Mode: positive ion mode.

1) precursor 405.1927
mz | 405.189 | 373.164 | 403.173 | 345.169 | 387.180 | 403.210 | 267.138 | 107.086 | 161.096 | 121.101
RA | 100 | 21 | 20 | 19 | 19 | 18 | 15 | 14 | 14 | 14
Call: Tentatively COC(=O)C1CC(OC)C(=O)C2C1(C)CCC1C(=O)OC(c3ccoc3)CC12C or a related isomer (C22H28O7, [M+H]+). (p = 0.51). Retention time: 508 s.
Assigned peaks: m/z 107.086 C8H11+; m/z 161.096 C11H13O+; m/z 267.138 C18H19O2+ loss of C4H10O5; m/z 345.169 C20H25O5+ loss of C2H4O2; m/z 373.164 C21H25O6+ loss of CH4O; m/z 387.180 C22H27O6+ loss of H2O; m/z 405.189 C22H29O7+ (precursor)
Possible structures for C22H28O7 [M+H]+ (probability): 42% COC(=O)C1CC(OC)C(=O)C2C1(C)CCC1C(=O)OC(c3ccoc3)CC12C; 58% not listed

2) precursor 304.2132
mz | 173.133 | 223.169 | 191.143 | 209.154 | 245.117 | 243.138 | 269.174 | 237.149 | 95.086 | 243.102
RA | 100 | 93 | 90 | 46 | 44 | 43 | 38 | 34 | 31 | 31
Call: Tentative composition C15H30NO5+. (p = 0.57). Retention time: 483 s.
Assigned peaks: m/z 95.086 C7H11+; m/z 173.133 C13H17+ loss of C2H13NO5; m/z 191.143 C13H19O+ loss of C2H11NO4; m/z 209.154 C13H21O2+ loss of C2H9NO3; m/z 223.169 C14H23O2+ loss of CH7NO3; m/z 237.149 C14H21O3+ loss of CH9NO2; m/z 269.174 C15H25O4+ loss of H2O + NH3

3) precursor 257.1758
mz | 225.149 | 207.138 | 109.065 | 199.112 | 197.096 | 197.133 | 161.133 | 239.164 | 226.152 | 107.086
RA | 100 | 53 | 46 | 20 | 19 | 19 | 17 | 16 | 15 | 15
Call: Likely formula C14H24O4 ([M+H]+, ion C14H25O4+). (p = 0.90). Retention time: 510 s.
Assigned peaks: m/z 107.086 C8H11+ loss of C6H14O4; m/z 109.065 C7H9O+ loss of C7H16O3; m/z 161.133 C12H17+ loss of C2H8O4; m/z 207.138 C13H19O2+ loss of CH6O2; m/z 225.149 C13H21O3+ loss of CH4O; m/z 239.164 C14H23O3+ loss of H2O

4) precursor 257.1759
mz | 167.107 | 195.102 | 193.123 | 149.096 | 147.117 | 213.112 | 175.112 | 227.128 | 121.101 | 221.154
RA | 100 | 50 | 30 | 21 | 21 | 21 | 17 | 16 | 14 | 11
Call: Tentative composition C14H25O4+. (p = 0.68). Retention time: 482 s.
Assigned peaks: m/z 147.117 C11H15+ loss of C3H10O4; m/z 167.107 C10H15O2+ loss of C4H10O2; m/z 175.112 C12H15O+ loss of C2H10O3; m/z 193.123 C12H17O2+ loss of C2H8O2; m/z 195.102 C11H15O3+ loss of C3H10O; m/z 213.112 C11H17O4+ loss of C3H8; m/z 221.154 C14H21O2+ loss of 2 H2O; m/z 227.128 C12H19O4+ loss of C2H6
Possible structures for C14H24O4 [M+H]+ (probability): 13% CCOC(C)OC1OC=C(CO)C2CCC(C)C12; 87% not listed

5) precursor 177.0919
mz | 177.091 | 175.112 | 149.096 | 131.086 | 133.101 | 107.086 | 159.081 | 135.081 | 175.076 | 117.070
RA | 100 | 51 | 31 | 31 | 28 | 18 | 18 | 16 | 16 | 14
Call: The ion is C11H13O2+. (p = 0.99). Retention time: 482 s.
Assigned peaks: m/z 107.086 C8H11+ loss of C3H2O2; m/z 117.070 C9H9+ loss of C2H4O2; m/z 131.086 C10H11+ loss of CH2O2; m/z 133.101 C10H13+ loss of CO2; m/z 135.081 C9H11O+ loss of C2H2O; m/z 149.096 C10H13O+ loss of CO; m/z 159.081 C11H11O+ loss of H2O; m/z 177.091 C11H13O2+ (precursor)

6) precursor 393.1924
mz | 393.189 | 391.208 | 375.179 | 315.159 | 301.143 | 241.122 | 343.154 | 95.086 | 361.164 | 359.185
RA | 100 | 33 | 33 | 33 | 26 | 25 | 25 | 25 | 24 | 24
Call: Tentative composition C21H29O7+. (p = 0.81). Retention time: 508 s.
Assigned peaks: m/z 95.086 C7H11+; m/z 241.122 C16H17O2+ loss of C5H12O5; m/z 301.143 C18H21O4+ loss of C3H8O3; m/z 315.159 C19H23O4+ loss of C2H6O3; m/z 343.154 C20H23O5+ loss of CH6O2; m/z 361.164 C20H25O6+ loss of CH4O; m/z 393.189 C21H29O7+ (precursor)

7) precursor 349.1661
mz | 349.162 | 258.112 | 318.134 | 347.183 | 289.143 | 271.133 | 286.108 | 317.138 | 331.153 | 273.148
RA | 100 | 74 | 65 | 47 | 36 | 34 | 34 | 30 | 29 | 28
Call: Losses from the precursor: C2H4O2 to 289.143. Retention time: 486 s.

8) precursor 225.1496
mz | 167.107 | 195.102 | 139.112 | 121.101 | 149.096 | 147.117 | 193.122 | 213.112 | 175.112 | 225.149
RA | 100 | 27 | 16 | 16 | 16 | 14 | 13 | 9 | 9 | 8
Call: Likely formula C13H20O3 ([M+H]+, ion C13H21O3+). (p = 0.71). Retention time: 483 s.
Assigned peaks: m/z 139.112 C9H15O+ loss of C4H6O2; m/z 147.117 C11H15+ loss of C2H6O3; m/z 149.096 C10H13O+ loss of C3H8O2; m/z 167.107 C10H15O2+ loss of C3H6O; m/z 175.112 C12H15O+ loss of CH6O2; m/z 193.122 C12H17O2+ loss of CH4O; m/z 195.102 C11H15O3+ loss of C2H6; m/z 225.149 C13H21O3+ (precursor)
Possible structures for C13H20O3 [M+H]+ (probability): 45% Methyl jasmonate, CCC=CCC1C(=O)CCC1CC(=O)OC; 55% not listed

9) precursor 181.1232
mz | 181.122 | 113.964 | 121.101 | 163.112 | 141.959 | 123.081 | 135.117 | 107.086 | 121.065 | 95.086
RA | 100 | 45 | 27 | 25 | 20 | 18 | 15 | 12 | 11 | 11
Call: Likely formula C11H16O2 ([M+H]+, ion C11H17O2+). (p = 0.78). Retention time: 507 s.
Assigned peaks: m/z 95.086 C7H11+ loss of C4H6O2; m/z 107.086 C8H11+ loss of C3H6O2; m/z 121.065 C8H9O+ loss of C3H8O; m/z 123.081 C8H11O+ loss of C3H6O; m/z 135.117 C10H15+ loss of CH2O2; m/z 163.112 C11H15O+ loss of H2O; m/z 181.122 C11H17O2+ (precursor)

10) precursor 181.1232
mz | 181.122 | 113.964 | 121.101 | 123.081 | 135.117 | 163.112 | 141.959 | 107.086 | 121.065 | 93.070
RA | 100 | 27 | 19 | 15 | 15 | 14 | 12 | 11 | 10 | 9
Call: Likely formula C11H16O2 ([M+H]+, ion C11H17O2+). (p = 0.77). Retention time: 490 s.
Assigned peaks: m/z 93.070 C7H9+ loss of C4H8O2; m/z 107.086 C8H11+ loss of C3H6O2; m/z 121.065 C8H9O+ loss of C3H8O; m/z 123.081 C8H11O+ loss of C3H6O; m/z 135.117 C10H15+ loss of CH2O2; m/z 163.112 C11H15O+ loss of H2O; m/z 181.122 C11H17O2+ (precursor)

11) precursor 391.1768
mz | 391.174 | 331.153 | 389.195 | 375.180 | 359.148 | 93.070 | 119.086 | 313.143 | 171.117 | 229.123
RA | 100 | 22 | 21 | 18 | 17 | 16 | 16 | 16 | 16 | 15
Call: [M+H]+ of C21H26O7; best candidate, uncertain: Salvinorin B, COC(=O)C1CC(O)C(=O)C2C1(C)CCC1C(=O)OC(c3ccoc3)CC12C. (p = 0.66). Retention time: 508 s.
Assigned peaks: m/z 93.070 C7H9+; m/z 119.086 C9H11+; m/z 171.117 C13H15+; m/z 229.123 C15H17O2+ loss of C6H10O5; m/z 313.143 C19H21O4+ loss of C2H6O3; m/z 331.153 C19H23O5+ loss of C2H4O2; m/z 359.148 C20H23O6+ loss of CH4O; m/z 391.174 C21H27O7+ (precursor)
Possible structures for C21H26O7 [M+H]+ (probability): 66% Salvinorin B, COC(=O)C1CC(O)C(=O)C2C1(C)CCC1C(=O)OC(c3ccoc3)CC12C; 5% COC1C2(C(C)C)OC2C2OC23C2(C)CC(O)C4=C(COC4=O)C2CC2OC213; 29% not listed

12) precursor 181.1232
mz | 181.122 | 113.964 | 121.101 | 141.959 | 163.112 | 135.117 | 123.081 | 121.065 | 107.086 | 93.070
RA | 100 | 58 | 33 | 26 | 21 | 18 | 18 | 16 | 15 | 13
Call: Likely formula C11H16O2 ([M+H]+, ion C11H17O2+). (p = 0.78). Retention time: 501 s.
Assigned peaks: m/z 93.070 C7H9+ loss of C4H8O2; m/z 107.086 C8H11+ loss of C3H6O2; m/z 121.065 C8H9O+ loss of C3H8O; m/z 123.081 C8H11O+ loss of C3H6O; m/z 135.117 C10H15+ loss of CH2O2; m/z 163.112 C11H15O+ loss of H2O; m/z 181.122 C11H17O2+ (precursor)

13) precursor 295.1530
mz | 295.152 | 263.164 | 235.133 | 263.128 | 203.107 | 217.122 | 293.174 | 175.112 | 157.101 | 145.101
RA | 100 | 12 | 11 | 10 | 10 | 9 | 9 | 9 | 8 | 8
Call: Likely formula C14H24O5 ([M+Na]+, ion C14H24NaO5+). This ion alone may not settle the call. (p = 0.92). Retention time: 500 s.
Assigned peaks: m/z 145.101 C11H13+ loss of C3H11NaO5; m/z 157.101 C12H13+ loss of C2H11NaO5; m/z 175.112 C12H15O+ loss of C2H9NaO4; m/z 203.107 C13H15O2+ loss of CH9NaO3; m/z 217.122 C14H17O2+ loss of H7NaO3; m/z 235.133 C14H19O3+ loss of H5NaO2; m/z 295.152 C14H24NaO5+ (precursor)

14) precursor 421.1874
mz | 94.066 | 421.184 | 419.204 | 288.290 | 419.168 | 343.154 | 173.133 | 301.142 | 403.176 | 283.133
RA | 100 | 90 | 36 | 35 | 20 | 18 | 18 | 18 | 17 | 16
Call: Tentative composition C22H29O8+. (p = 0.68). Retention time: 484 s.
Assigned peaks: m/z 173.133 C13H17+; m/z 283.133 C18H19O3+ loss of C4H10O5; m/z 343.154 C20H23O5+ loss of C2H6O3; m/z 403.176 C22H27O7+ loss of H2O; m/z 421.184 C22H29O8+ (precursor)

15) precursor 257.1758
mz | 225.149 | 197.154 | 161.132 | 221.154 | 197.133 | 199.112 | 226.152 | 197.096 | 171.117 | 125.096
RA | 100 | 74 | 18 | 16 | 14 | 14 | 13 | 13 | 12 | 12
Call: Likely formula C14H24O4 ([M+H]+, ion C14H25O4+). (p = 0.87). Retention time: 494 s.
Assigned peaks: m/z 125.096 C8H13O+ loss of C6H12O3; m/z 161.132 C12H17+ loss of C2H8O4; m/z 171.117 C13H15+ loss of CH10O4; m/z 197.154 C12H21O2+ loss of C2H4O2; m/z 221.154 C14H21O2+ loss of 2 H2O; m/z 225.149 C13H21O3+ loss of CH4O

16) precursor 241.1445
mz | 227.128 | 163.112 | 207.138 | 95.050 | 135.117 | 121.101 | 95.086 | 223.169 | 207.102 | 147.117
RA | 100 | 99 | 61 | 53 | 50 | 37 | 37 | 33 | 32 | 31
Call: Tentative composition C13H21O4+. (p = 0.87). Retention time: 504 s.
Assigned peaks: m/z 95.050 C6H7O+ loss of C7H14O3; m/z 95.086 C7H11+ loss of C6H10O4; m/z 135.117 C10H15+ loss of C3H6O4; m/z 147.117 C11H15+ loss of C2H6O4; m/z 163.112 C11H15O+ loss of C2H6O3; m/z 207.102 C12H15O3+ loss of CH6O; m/z 227.128 C12H19O4+ loss of CH2

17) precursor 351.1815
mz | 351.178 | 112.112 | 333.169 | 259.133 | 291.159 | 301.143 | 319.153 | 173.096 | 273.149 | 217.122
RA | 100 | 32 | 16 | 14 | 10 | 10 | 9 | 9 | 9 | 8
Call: Losses from the precursor: C2H4O2 to 291.159. Small ions: 112.112 C7H14N+. Retention time: 506 s.

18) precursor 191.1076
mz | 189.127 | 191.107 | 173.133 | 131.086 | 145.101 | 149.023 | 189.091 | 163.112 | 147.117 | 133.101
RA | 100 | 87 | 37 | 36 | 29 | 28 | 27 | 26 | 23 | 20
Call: The ion is C12H15O2+. (p = 1.00). Retention time: 484 s.
Assigned peaks: m/z 131.086 C10H11+ loss of C2H4O2; m/z 133.101 C10H13+ loss of C2H2O2; m/z 145.101 C11H13+ loss of CH2O2; m/z 147.117 C11H15+ loss of CO2; m/z 163.112 C11H15O+ loss of CO; m/z 191.107 C12H15O2+ (precursor)

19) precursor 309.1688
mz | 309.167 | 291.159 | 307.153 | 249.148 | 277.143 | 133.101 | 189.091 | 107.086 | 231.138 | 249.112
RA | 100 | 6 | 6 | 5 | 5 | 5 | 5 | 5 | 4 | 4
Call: Likely formula C15H26O5 ([M+Na]+, ion C15H26NaO5+). This scan alone may not settle the call. (p = 0.72). Retention time: 483 s.
Assigned peaks: m/z 107.086 C8H11+; m/z 133.101 C10H13+ loss of C5H13NaO5; m/z 189.091 C12H13O2+ loss of C3H13NaO3; m/z 231.138 C15H19O2+ loss of H7NaO3; m/z 249.148 C15H21O3+ loss of H5NaO2; m/z 291.159 C15H24NaO4+ loss of H2O; m/z 309.167 C15H26NaO5+ (precursor)

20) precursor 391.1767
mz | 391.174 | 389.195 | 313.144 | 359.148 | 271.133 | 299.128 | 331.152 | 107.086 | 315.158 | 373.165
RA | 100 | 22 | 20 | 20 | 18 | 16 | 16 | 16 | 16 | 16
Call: Likely formula C21H26O7 ([M+H]+, ion C21H27O7+). (p = 0.83). Retention time: 486 s.
Assigned peaks: m/z 107.086 C8H11+; m/z 271.133 C17H19O3+ loss of C4H8O4; m/z 299.128 C18H19O4+ loss of C3H8O3; m/z 313.144 C19H21O4+ loss of C2H6O3; m/z 315.158 C19H23O4+ loss of C2H4O3; m/z 359.148 C20H23O6+ loss of CH4O; m/z 373.165 C21H25O6+ loss of H2O; m/z 391.174 C21H27O7+ (precursor)

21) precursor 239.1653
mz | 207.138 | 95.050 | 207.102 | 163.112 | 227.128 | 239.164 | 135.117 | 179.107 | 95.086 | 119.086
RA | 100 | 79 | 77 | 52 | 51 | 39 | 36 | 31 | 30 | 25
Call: Likely formula C14H22O3 ([M+H]+, ion C14H23O3+). (p = 0.85). Retention time: 504 s.
Assigned peaks: m/z 95.050 C6H7O+ loss of C8H16O2; m/z 95.086 C7H11+ loss of C7H12O3; m/z 119.086 C9H11+ loss of C5H12O3; m/z 135.117 C10H15+ loss of C4H8O3; m/z 163.112 C11H15O+ loss of C3H8O2; m/z 179.107 C11H15O2+ loss of C3H8O; m/z 207.138 C13H19O2+ loss of CH4O; m/z 239.164 C14H23O3+ (precursor)

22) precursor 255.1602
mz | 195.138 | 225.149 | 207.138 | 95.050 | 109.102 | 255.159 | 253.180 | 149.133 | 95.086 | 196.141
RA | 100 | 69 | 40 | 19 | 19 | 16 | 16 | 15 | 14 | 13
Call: Tentative composition C14H23O4+. (p = 0.89). Retention time: 504 s.
Assigned peaks: m/z 95.050 C6H7O+ loss of C8H16O3; m/z 95.086 C7H11+ loss of C7H12O4; m/z 109.102 C8H13+ loss of C6H10O4; m/z 149.133 C11H17+ loss of C3H6O4; m/z 195.138 C12H19O2+ loss of C2H4O2; m/z 207.138 C13H19O2+ loss of CH4O2; m/z 225.149 C13H21O3+ loss of CH2O; m/z 255.159 C14H23O4+ (precursor)

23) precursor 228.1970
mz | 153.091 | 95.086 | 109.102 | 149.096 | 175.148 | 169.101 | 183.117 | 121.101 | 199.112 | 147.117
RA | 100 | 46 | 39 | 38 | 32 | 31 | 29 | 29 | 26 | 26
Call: Likely formula C13H22O2 ([M+NH4]+, ion C13H26NO2+). Retention time: 502 s.

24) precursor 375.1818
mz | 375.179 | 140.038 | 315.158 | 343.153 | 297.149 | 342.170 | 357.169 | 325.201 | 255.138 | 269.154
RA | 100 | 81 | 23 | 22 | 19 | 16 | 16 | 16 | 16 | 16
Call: Likely formula C21H26O6 ([M+H]+, ion C21H27O6+). (p = 0.83). Retention time: 503 s.
Assigned peaks: m/z 255.138 C17H19O2+ loss of C4H8O4; m/z 269.154 C18H21O2+ loss of C3H6O4; m/z 297.149 C19H21O3+ loss of C2H6O3; m/z 315.158 C19H23O4+ loss of C2H4O2; m/z 343.153 C20H23O5+ loss of CH4O; m/z 357.169 C21H25O5+ loss of H2O; m/z 375.179 C21H27O6+ (precursor)

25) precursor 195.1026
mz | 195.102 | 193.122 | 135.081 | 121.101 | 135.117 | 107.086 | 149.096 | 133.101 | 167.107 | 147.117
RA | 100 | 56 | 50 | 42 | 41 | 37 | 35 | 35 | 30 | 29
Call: Likely formula C11H14O3 ([M+H]+, ion C11H15O3+). (p = 1.00). Retention time: 488 s.
Assigned peaks: m/z 107.086 C8H11+ loss of C3H4O3; m/z 133.101 C10H13+ loss of CH2O3; m/z 135.081 C9H11O+ loss of C2H4O2; m/z 149.096 C10H13O+ loss of CH2O2; m/z 167.107 C10H15O2+ loss of CO; m/z 195.102 C11H15O3+ (precursor)

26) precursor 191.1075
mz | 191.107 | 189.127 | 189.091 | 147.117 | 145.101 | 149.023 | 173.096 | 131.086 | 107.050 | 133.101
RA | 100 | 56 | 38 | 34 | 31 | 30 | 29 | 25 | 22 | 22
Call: Likely formula C12H14O2 ([M+H]+, ion C12H15O2+). (p = 0.78). Retention time: 505 s.
Assigned peaks: m/z 107.050 C7H7O+ loss of C5H8O; m/z 131.086 C10H11+ loss of C2H4O2; m/z 133.101 C10H13+ loss of C2H2O2; m/z 145.101 C11H13+ loss of CH2O2; m/z 147.117 C11H15+ loss of CO2; m/z 173.096 C12H13O+ loss of H2O; m/z 191.107 C12H15O2+ (precursor)

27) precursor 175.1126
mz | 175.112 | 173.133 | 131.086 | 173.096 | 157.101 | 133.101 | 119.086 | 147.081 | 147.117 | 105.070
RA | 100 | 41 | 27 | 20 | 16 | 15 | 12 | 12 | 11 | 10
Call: The ion is C12H15O+. (p = 0.99). Retention time: 483 s.
Assigned peaks: m/z 105.070 C8H9+ loss of C4H6O; m/z 119.086 C9H11+ loss of C3H4O; m/z 131.086 C10H11+ loss of C2H4O; m/z 133.101 C10H13+ loss of C2H2O; m/z 147.081 C10H11O+ loss of C2H4; m/z 147.117 C11H15+ loss of CO; m/z 157.101 C12H13+ loss of H2O; m/z 175.112 C12H15O+ (precursor)

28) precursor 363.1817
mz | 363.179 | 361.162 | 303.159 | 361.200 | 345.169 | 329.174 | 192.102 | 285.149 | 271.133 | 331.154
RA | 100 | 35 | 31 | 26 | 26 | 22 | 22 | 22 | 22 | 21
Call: Likely formula C20H26O6 ([M+H]+, ion C20H27O6+). (p = 0.88). Retention time: 493 s.
Assigned peaks: m/z 271.133 C17H19O3+ loss of C3H8O3; m/z 285.149 C18H21O3+ loss of C2H6O3; m/z 303.159 C18H23O4+ loss of C2H4O2; m/z 331.154 C19H23O5+ loss of CH4O; m/z 345.169 C20H25O5+ loss of H2O; m/z 363.179 C20H27O6+ (precursor)

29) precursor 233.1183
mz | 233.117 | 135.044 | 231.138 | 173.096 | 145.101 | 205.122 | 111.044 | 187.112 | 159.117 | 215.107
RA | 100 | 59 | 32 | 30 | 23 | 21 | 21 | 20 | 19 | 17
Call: Likely formula C14H16O3 ([M+H]+, ion C14H17O3+). (p = 0.78). Retention time: 491 s.
Assigned peaks: m/z 111.044 C6H7O2+ loss of C8H10O; m/z 135.044 C8H7O2+ loss of C6H10O; m/z 145.101 C11H13+ loss of C3H4O3; m/z 159.117 C12H15+ loss of C2H2O3; m/z 173.096 C12H13O+ loss of C2H4O2; m/z 187.112 C13H15O+ loss of CH2O2; m/z 205.122 C13H17O2+ loss of CO; m/z 215.107 C14H15O2+ loss of H2O; m/z 233.117 C14H17O3+ (precursor)

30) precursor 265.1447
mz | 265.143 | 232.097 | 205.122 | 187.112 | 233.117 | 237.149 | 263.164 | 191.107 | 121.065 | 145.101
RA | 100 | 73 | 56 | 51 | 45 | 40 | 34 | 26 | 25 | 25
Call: The ion is C15H21O4+. (p = 1.00). Retention time: 489 s.
Assigned peaks: m/z 121.065 C8H9O+ loss of C7H12O3; m/z 145.101 C11H13+ loss of C4H8O4; m/z 187.112 C13H15O+ loss of C2H6O3; m/z 191.107 C12H15O2+ loss of C3H6O2; m/z 205.122 C13H17O2+ loss of C2H4O2; m/z 233.117 C14H17O3+ loss of CH4O; m/z 237.149 C14H21O3+ loss of CO; m/z 265.143 C15H21O4+ (precursor)

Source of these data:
Listed for the study as a whole: Synechococcus, environmental samples
MS platform: Q Exactive HF-X
Preparation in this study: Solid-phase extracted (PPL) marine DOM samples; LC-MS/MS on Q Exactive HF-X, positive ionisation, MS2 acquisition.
Method: positive mode, MS2, Q Exactive HF-X
Study: DOM Interlab-LCMS 2021 - lab 18
